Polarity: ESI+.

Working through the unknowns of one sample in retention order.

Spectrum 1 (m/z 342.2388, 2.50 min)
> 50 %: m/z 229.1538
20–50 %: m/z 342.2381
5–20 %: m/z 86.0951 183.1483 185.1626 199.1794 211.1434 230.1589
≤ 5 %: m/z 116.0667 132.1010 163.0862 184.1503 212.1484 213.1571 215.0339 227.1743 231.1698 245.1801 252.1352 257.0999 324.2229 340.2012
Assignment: Tentatively diprotin A, CCC(C)C(N)C(=O)N1CCCC1C(=O)NC(C(=O)O)C(C)CC or a related isomer (C17H31N3O4, [M+H]+).
Structure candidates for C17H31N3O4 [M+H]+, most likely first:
- diprotin A, CCC(C)C(N)C(=O)N1CCCC1C(=O)NC(C(=O)O)C(C)CC (0.16)
- other (0.84)
Peak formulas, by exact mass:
- 183.1483: C10H19N2O+ loss of C7H13NO3
- 199.1794: C11H23N2O+ loss of C6H9NO3
- 211.1434: C11H19N2O2+ loss of C6H13NO2
- 227.1743: C12H23N2O2+ loss of C5H9NO2
- 229.1538: C11H21N2O3+ loss of C6H11NO
- 231.1698: C11H23N2O3+ loss of C6H9NO
- 342.2381: C17H32N3O4+ precursor

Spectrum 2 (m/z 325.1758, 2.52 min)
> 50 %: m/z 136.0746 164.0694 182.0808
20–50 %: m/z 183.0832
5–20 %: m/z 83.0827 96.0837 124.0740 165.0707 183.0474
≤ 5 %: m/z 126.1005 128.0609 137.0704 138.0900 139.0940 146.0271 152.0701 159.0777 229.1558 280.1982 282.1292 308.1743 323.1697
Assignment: Best ion formula, uncertain: C16H25N2O5+. A better scan would help confirm this.
Peak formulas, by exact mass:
- 136.0746: C8H10NO+ loss of C8H15NO4
- 164.0694: C9H10NO2+ loss of C7H15NO3
- 182.0808: C9H12NO3+ loss of C7H13NO2
- 229.1558: C11H21N2O3+ loss of C5H4O2

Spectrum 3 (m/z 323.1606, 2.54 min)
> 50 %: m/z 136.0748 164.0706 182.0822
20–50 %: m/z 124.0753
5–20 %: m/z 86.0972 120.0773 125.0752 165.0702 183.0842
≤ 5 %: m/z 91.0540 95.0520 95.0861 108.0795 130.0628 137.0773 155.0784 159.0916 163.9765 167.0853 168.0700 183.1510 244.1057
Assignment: Best ion formula, uncertain: C16H23N2O5+.
Peak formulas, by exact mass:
- 86.0972: C5H12N+
- 124.0753: C7H10NO+ loss of C9H13NO4
- 136.0748: C8H10NO+ loss of C8H13NO4
- 164.0706: C9H10NO2+ loss of C7H13NO3
- 165.0702: C13H9+ loss of C3H14N2O5
- 182.0822: C9H12NO3+ loss of C7H11NO2

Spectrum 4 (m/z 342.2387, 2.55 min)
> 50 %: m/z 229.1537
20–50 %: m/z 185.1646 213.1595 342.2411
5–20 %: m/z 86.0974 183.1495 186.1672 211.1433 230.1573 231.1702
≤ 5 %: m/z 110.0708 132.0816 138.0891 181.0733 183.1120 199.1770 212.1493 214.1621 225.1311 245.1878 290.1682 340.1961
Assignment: Tentatively diprotin A, CCC(C)C(N)C(=O)N1CCCC1C(=O)NC(C(=O)O)C(C)CC or a related isomer (C17H31N3O4, [M+H]+).
Structure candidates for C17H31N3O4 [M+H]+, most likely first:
- diprotin A, CCC(C)C(N)C(=O)N1CCCC1C(=O)NC(C(=O)O)C(C)CC (0.15)
- other (0.85)
Peak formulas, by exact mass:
- 86.0974: C5H12N+
- 183.1495: C10H19N2O+ loss of C7H13NO3
- 185.1646: C10H21N2O+ loss of C7H11NO3
- 211.1433: C11H19N2O2+ loss of C6H13NO2
- 213.1595: C11H21N2O2+ loss of C6H11NO2
- 229.1537: C11H21N2O3+ loss of C6H11NO
- 231.1702: C11H23N2O3+ loss of C6H9NO
- 342.2411: C17H32N3O4+ precursor

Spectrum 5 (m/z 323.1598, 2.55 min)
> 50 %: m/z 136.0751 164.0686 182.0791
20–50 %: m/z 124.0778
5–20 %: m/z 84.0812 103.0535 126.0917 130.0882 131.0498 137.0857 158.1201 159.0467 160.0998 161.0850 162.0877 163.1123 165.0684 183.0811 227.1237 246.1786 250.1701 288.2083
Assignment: Best ion formula, uncertain: C16H23N2O5+. A better scan would help confirm this.

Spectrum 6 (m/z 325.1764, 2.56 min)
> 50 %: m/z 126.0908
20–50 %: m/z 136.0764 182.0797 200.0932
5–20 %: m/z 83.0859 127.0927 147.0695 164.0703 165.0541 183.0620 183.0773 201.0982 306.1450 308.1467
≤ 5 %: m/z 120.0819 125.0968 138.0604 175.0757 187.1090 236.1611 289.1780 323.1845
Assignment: Best ion formula, uncertain: C16H25N2O5+.
Peak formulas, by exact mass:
- 83.0859: C6H11+
- 126.0908: C7H12NO+ loss of C9H13NO4
- 136.0764: C8H10NO+ loss of C8H15NO4
- 164.0703: C9H10NO2+ loss of C7H15NO3
- 165.0541: C9H9O3+ loss of C7H16N2O2
- 183.0773: C8H11N2O3+ loss of C8H14O2

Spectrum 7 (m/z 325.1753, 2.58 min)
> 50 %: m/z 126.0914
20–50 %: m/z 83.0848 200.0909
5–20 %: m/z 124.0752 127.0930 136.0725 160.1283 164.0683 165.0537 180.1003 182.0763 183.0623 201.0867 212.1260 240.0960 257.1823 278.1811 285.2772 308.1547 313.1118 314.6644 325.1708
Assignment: Best ion formula, uncertain: C16H25N2O5+.
Peak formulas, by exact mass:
- 83.0848: C6H11+
- 124.0752: C7H10NO+
- 126.0914: C7H12NO+ loss of C9H13NO4
- 165.0537: C9H9O3+ loss of C7H16N2O2
- 200.0909: C9H14NO4+ loss of C7H11NO
- 201.0867: C8H13N2O4+ loss of C8H12O

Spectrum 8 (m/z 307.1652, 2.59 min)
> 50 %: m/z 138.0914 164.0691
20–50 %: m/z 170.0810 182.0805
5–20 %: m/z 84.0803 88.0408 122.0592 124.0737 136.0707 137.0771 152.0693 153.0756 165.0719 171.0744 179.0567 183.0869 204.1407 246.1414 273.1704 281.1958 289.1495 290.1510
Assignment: C16H23N2O4+; most likely C16H22N2O4 as [M+H]+. No structure assigned.
Peak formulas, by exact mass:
- 84.0803: C5H10N+
- 122.0592: C7H8NO+ loss of C9H15NO3
- 138.0914: C8H12NO+ loss of C8H11NO3
- 170.0810: C8H12NO3+ loss of C8H11NO
- 182.0805: C9H12NO3+ loss of C7H11NO

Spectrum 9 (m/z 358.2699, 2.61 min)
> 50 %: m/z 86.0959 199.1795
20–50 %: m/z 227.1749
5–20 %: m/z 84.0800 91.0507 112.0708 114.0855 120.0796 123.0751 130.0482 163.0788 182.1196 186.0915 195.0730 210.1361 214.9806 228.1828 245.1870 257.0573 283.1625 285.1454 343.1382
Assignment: Best ion formula, uncertain: C18H36N3O4+.
Structure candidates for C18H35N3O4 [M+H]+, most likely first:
- Leu-leu-leu, CC(C)CC(N)C(=O)NC(CC(C)C)C(=O)NC(CC(C)C)C(=O)O (0.17)
- Ile-Ile-Ile, CCC(C)C(N)C(=O)NC(C(=O)NC(C(=O)O)C(C)CC)C(C)CC (0.07)
- Leu-Ile-Ile, CCC(C)C(NC(=O)C(NC(=O)C(N)CC(C)C)C(C)CC)C(=O)O (0.06)
- Leu-Leu-Ile, CCC(C)C(NC(=O)C(CC(C)C)NC(=O)C(N)CC(C)C)C(=O)O (0.04)
- Ile-Leu-Leu, CCC(C)C(N)C(=O)NC(CC(C)C)C(=O)NC(CC(C)C)C(=O)O (0.04)
- other (0.62)
Peak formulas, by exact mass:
- 84.0800: C5H10N+
- 86.0959: C5H12N+
- 91.0507: C2H7N2O2+
- 120.0796: C8H10N+
- 186.0915: C12H12NO+ loss of C6H24N2O3
- 199.1795: C11H23N2O+ loss of C7H13NO3
- 227.1749: C12H23N2O2+ loss of C6H13NO2
- 245.1870: C12H25N2O3+ loss of C6H11NO

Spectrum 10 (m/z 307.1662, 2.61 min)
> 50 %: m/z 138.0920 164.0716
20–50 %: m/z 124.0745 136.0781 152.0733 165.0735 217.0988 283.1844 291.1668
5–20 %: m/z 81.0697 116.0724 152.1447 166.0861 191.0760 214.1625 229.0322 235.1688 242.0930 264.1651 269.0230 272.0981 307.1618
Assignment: Best ion formula, uncertain: C16H23N2O4+. A better scan would help confirm this.

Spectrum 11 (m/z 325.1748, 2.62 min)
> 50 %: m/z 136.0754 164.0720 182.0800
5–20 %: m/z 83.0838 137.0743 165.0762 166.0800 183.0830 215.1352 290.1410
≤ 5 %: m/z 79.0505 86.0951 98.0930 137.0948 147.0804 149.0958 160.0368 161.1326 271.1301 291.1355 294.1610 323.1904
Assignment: C16H25N2O5+; most likely C16H24N2O5 as [M+H]+. No structure assigned. A better scan would help confirm this.
Peak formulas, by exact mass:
- 136.0754: C8H10NO+ loss of C8H15NO4
- 147.0804: C10H11O+ loss of C6H14N2O4
- 182.0800: C9H12NO3+ loss of C7H13NO2
- 291.1355: C15H19N2O4+ loss of CH6O

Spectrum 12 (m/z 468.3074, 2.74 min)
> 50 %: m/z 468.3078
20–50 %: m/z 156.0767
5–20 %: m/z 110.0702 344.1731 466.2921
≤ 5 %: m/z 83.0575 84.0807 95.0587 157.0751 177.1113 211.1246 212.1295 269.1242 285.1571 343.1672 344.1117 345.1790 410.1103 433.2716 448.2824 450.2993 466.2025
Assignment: C24H42N3O6+; most likely C24H41N3O6 as [M+H]+. No structure assigned.
Structure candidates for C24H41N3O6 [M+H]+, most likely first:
- CCCCCCCCC1OOC(CCCCCCCC(=O)NC(Cc2cnc[nH]2)C(=O)O)O1 (in silico) (0.15)
- other (0.85)
Peak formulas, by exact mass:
- 84.0807: C5H10N+
- 110.0702: C5H8N3+
- 156.0767: C6H10N3O2+
- 157.0751: C10H9N2+
- 269.1242: C13H19NO5+•
- 285.1571: C14H23NO5+•
- 433.2716: C24H37N2O5+ loss of H2O + NH3
- 468.3078: C24H42N3O6+ precursor

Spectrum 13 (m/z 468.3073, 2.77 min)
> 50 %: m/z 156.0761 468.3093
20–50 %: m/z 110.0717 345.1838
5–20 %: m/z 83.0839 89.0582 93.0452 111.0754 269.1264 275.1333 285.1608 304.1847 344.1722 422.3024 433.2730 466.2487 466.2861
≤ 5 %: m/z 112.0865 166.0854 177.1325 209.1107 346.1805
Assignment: Best ion formula, uncertain: C24H42N3O6+.
Peak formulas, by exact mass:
- 93.0452: C5H5N2+
- 110.0717: C5H8N3+
- 112.0865: C5H10N3+
- 156.0761: C6H10N3O2+
- 166.0854: C9H12NO2+
- 269.1264: C13H19NO5+•
- 304.1847: C13H26N3O5+ loss of C11H16O
- 422.3024: C23H40N3O4+ loss of CH2O2
- 468.3093: C24H42N3O6+ precursor

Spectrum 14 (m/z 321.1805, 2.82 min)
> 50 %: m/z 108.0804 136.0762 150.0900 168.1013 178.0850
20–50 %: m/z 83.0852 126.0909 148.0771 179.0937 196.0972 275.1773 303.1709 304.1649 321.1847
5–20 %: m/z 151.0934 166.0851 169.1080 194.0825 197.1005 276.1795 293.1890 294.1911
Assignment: Best ion formula, uncertain: C17H25N2O4+.
Peak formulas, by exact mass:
- 83.0852: C6H11+
- 108.0804: C7H10N+
- 126.0909: C7H12NO+ loss of C10H13NO3
- 136.0762: C8H10NO+ loss of C9H15NO3
- 166.0851: C9H12NO2+ loss of C8H13NO2
- 168.1013: C9H14NO2+ loss of C8H11NO2
- 178.0850: C10H12NO2+ loss of C7H13NO2
- 179.0937: C10H13NO2+•
- 196.0972: C10H14NO3+ loss of C7H11NO
- 303.1709: C17H23N2O3+ loss of H2O

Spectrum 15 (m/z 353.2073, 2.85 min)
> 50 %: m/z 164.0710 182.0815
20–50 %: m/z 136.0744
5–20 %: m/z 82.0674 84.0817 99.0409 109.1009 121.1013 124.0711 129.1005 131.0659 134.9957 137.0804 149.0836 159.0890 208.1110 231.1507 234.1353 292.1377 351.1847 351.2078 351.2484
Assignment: Best ion formula, uncertain: C18H29N2O5+.
Peak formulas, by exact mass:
- 84.0817: C5H10N+
- 109.1009: C8H13+
- 121.1013: C9H13+
- 136.0744: C8H10NO+
- 164.0710: C9H10NO2+ loss of C9H19NO3
- 182.0815: C9H12NO3+ loss of C9H17NO2
- 208.1110: C15H14N+ loss of C3H15NO5

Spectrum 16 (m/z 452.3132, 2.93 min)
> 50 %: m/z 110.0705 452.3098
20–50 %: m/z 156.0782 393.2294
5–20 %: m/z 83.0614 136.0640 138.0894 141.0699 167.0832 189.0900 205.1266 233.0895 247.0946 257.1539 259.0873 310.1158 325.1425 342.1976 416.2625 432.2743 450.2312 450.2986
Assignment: Best ion formula, uncertain: C24H42N3O5+. A better scan would help confirm this.

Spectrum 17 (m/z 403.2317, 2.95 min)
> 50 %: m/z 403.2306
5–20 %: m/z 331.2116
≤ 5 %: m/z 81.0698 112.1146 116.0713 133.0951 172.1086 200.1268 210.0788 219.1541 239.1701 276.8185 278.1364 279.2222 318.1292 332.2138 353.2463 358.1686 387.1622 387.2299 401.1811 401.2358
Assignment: Low-mass fragments fit 116.0713 C5H10NO2+, 81.0698 C6H9+.

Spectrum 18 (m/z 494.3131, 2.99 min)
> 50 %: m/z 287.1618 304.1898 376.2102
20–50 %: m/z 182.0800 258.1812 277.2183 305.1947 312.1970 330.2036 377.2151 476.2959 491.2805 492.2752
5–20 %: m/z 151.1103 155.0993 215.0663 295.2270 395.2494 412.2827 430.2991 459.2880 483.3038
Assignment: Best ion formula, uncertain: C27H44NO7+. A better scan would help confirm this.

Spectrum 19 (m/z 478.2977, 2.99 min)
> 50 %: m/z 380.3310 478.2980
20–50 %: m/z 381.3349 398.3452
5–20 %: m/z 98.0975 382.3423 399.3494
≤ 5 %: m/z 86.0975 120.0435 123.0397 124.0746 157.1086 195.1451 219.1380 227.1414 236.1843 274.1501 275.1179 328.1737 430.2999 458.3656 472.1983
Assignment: Best ion formula, uncertain: C27H44NO4S+.
Peak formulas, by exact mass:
- 227.1414: C16H19O+
- 236.1843: C11H26NO4+
- 380.3310: C27H42N+ loss of H2O4S
- 478.2980: C27H44NO4S+ precursor

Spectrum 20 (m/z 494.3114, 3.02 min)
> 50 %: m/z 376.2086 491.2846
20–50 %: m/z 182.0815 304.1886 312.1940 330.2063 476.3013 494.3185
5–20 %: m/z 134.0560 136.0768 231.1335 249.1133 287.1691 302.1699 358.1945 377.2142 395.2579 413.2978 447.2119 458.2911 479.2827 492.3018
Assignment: Best ion formula, uncertain: C27H44NO7+. A better scan would help confirm this.

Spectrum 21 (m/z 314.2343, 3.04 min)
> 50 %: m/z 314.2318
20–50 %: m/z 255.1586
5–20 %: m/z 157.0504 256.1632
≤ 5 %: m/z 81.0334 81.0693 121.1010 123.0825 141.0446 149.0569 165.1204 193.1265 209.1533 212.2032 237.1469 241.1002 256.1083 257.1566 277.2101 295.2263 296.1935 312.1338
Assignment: Best ion formula, uncertain: C17H32NO4+. A better scan would help confirm this.
Peak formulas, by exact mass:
- 81.0334: C5H5O+
- 81.0693: C6H9+
- 121.1010: C9H13+ loss of C8H19NO4
- 157.0504: C7H9O4+ loss of C10H23N
- 209.1533: C13H21O2+ loss of C4H11NO2
- 237.1469: C14H21O3+ loss of C3H11NO
- 255.1586: C14H23O4+ loss of C3H9N
- 314.2318: C17H32NO4+ precursor

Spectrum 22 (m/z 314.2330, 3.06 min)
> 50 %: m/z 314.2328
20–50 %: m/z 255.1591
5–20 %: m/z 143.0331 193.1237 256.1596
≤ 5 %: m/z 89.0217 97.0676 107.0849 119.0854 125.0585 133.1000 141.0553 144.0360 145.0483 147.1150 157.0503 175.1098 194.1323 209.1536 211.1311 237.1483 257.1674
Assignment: Best ion formula, uncertain: C17H32NO4+.
Peak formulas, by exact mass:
- 141.0553: C7H9O3+ loss of C10H23NO
- 143.0331: C6H7O4+ loss of C11H25N
- 145.0483: C6H9O4+ loss of C11H23N
- 157.0503: C7H9O4+ loss of C10H23N
- 209.1536: C13H21O2+ loss of C4H11NO2
- 237.1483: C14H21O3+ loss of C3H11NO
- 255.1591: C14H23O4+ loss of C3H9N
- 314.2328: C17H32NO4+ precursor
